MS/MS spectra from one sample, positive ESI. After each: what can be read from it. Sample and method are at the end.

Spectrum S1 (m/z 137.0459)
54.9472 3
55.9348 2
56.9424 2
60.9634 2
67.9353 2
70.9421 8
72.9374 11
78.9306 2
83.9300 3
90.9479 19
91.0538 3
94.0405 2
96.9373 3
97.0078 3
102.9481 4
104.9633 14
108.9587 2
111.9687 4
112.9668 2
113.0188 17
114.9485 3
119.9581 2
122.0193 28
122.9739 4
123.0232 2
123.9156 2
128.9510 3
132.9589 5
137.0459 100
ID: Composition C5H5N4O+; not identified further. A better scan would help confirm this. Observed at 17 s.

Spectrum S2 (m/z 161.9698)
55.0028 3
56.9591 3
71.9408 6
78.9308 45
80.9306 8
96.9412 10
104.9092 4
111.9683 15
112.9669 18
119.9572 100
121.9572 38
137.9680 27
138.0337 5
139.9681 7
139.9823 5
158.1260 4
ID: Likely inorganic or metal-containing ion. Observed at 356 s.

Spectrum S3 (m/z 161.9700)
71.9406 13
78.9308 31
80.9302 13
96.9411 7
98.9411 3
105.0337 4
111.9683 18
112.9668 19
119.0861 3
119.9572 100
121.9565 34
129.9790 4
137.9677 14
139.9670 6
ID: Likely inorganic or metal-containing ion. Observed at 401 s.

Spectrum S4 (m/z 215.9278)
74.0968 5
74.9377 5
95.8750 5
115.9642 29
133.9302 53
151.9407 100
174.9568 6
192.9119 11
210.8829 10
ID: Likely inorganic or metal-containing ion. Observed at 404 s.

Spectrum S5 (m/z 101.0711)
58.0657 2
59.0609 100 C2H7N2+ (loss of C2H2O)
59.9307 47
60.0449 6 C2H6NO+ (loss of C2H3N)
60.0642 1
60.9310 2
72.9375 1
74.0967 2
84.0446 1
89.0022 1
101.0711 4 C4H9N2O+ precursor
ID: Ion C4H9N2O+, likely [M+H]+ of C4H8N2O; structure open. Observed at 708 s.

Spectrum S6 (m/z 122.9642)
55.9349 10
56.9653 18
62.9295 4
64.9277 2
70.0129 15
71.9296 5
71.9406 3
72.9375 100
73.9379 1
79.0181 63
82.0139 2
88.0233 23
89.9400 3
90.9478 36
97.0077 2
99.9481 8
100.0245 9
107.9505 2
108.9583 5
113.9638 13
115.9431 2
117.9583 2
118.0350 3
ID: Likely inorganic or metal-containing ion. Observed at 720 s.

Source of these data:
Instrument: Q Exactive
Method: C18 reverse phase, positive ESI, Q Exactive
Run type: blank
Project: ABX 3D Mouse Plates 17-21
Keywords: Antibiotics, mouse models
Repository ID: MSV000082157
